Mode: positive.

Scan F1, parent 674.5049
++++ 60-100%: 59.0493 [C3H7O+]
+++ 25-60%: 159.1380 [C9H19O2+]
++ 5-25%: 55.0545 [C4H7+] 57.0701 [C4H9+] 86.0962 87.0437 [C4H7O2+] 87.0800 [C5H11O+] 89.0595 [C4H9O2+] 101.0961 [C6H13O+] 103.0752 [C5H11O2+] 104.1070 115.1120 [C7H15O+] 145.1222 [C8H17O2+] 147.1018 [C7H15O3+] 184.0728 [C9H12O4+•] 203.1639 [C11H23O3+] 217.1792 [C12H25O3+] 449.8963
Result: Likely formula C33H68O12 ([M+NH4]+, ion C33H72NO12+). Class: Organooxygen compounds. Observed at 445 s.

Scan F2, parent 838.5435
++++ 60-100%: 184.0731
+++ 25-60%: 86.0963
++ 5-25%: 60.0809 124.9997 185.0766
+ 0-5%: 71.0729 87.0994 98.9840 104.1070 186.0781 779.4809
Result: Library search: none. Formula: undetermined. Small ions: 86.0963 C5H12N+, 60.0809 C3H10N+. Observed at 537 s.

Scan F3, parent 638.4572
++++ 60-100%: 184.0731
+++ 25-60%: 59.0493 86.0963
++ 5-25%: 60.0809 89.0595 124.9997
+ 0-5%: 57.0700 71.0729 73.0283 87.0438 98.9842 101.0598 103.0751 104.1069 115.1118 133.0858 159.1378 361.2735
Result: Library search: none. Formula: undetermined. Small ions: 89.0595 C4H9O2+, 86.0963 C5H12N+, 60.0809 C3H10N+, 59.0493 C3H7O+. Observed at 478 s.

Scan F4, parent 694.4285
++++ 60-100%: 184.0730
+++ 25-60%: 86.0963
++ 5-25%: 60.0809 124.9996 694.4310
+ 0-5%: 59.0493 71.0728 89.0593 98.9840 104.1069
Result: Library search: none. Formula candidates: C34H65NO11P+ (97% of fragment height); C39H61NNaO8+ (97% of fragment height). Assuming C34H65NO11P+: peaks explained: 184.0730 C5H15NO4P+, 124.9996 C2H6O4P+, 86.0963 C5H12N+, 60.0809 C3H10N+. Observed at 495 s.

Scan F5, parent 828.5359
++++ 60-100%: 184.0732 [C5H15NO4P+]
+++ 25-60%: 86.0963 [C5H12N+]
++ 5-25%: 60.0809 [C3H10N+] 124.9998 [C2H6O4P+] 828.5367 [C44H79NO11P+ precursor]
+ 0-5%: 71.0729 98.9840 104.1069
Result: Ion formula probably C44H79NO11P+. Class: Glycerophospholipids. Observed at 542 s.

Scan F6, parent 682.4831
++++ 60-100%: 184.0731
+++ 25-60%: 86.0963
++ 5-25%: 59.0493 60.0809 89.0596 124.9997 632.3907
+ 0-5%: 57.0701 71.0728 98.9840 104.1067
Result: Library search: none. Formula: undetermined. Small ions: 89.0596 C4H9O2+, 86.0963 C5H12N+, 60.0809 C3H10N+, 59.0493 C3H7O+. Observed at 471 s.

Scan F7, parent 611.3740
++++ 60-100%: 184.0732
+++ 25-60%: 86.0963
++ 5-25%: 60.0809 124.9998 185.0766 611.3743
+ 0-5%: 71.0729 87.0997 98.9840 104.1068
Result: Ion formula probably C29H57NO10P+. The selected precursor is its M+1 isotope peak. Observed at 461 s.

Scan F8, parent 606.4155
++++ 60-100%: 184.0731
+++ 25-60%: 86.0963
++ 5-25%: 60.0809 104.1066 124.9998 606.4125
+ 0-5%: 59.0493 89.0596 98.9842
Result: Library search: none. Formula: undetermined. Small ions: 104.1066 C5H14NO+, 86.0963 C5H12N+, 60.0809 C3H10N+. Observed at 491 s.

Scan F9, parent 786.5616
++++ 60-100%: 184.0732 [C5H15NO4P+]
+++ 25-60%: 86.0963 [C5H12N+]
++ 5-25%: 60.0809 [C3H10N+] 124.9998 [C2H6O4P+] 786.5626 [C43H81NO9P+ precursor]
+ 0-5%: 59.0493 [C3H7O+] 71.0730 89.0595 98.9842 104.1074 185.0767 768.5574
Result: Ion formula probably C43H81NO9P+. Observed at 582 s.

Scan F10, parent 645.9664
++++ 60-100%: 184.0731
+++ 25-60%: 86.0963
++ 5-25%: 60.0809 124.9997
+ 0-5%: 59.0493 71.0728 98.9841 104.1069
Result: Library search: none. Formula: undetermined. Small ions: 86.0963 C5H12N+, 60.0809 C3H10N+. Observed at 488 s.

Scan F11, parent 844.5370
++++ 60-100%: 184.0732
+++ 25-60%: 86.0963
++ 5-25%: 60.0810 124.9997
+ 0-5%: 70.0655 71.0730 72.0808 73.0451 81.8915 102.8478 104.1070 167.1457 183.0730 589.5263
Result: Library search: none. Formula: undetermined. Small ions: 86.0963 C5H12N+, 60.0810 C3H10N+. Observed at 455 s.

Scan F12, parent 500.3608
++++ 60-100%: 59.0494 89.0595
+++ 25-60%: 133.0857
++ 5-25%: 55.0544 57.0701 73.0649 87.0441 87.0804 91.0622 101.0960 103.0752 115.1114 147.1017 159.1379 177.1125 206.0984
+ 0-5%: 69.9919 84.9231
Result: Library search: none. Formula: undetermined. Small ions: 159.1379 C9H19O2+, 147.1017 C7H15O3+, 133.0857 C6H13O3+, 115.1114 C7H15O+, 103.0752 C5H11O2+, 101.0960 C6H13O+, 89.0595 C4H9O2+, 87.0804 C5H11O+, 87.0441 C4H7O2+, 73.0649 C4H9O+, 59.0494 C3H7O+, 57.0701 C4H9+, 55.0544 C4H7+. Commonly read as 133.0857 (polyethylene glycol unit), 89.0595 (polyethylene glycol unit), though other structures fit. Observed at 434 s.

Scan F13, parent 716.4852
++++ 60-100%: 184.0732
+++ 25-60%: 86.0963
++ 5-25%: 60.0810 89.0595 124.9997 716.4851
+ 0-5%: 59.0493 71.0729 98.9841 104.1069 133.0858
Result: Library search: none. Formula candidates: C38H71NO9P+ (100% of fragment height). Top candidate: [M+H]+ of C38H70NO9P. Assuming C38H71NO9P+: fragment formulas: 184.0732 C5H15NO4P+, 124.9997 C2H6O4P+, 86.0963 C5H12N+, 60.0810 C3H10N+, 59.0493 C3H7O+. Observed at 541 s.

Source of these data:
Sample origin: Mus musculus
Instrument: Q Exactive
Study design: Mice with a knockout of the bile acid conjugating enzyme BAAT (Baat) were compared with heterozygous and wild type littermates. Tissues, serum and longitudinal feces were profiled by untargeted LC-MS/MS to study bile acid conjugation and metabolome changes, including an antibiotic experiment.
Material: blood serum
Extract: 70% methanol
Genotype: wild type
Dataset: BAAT knockout mouse metabolome
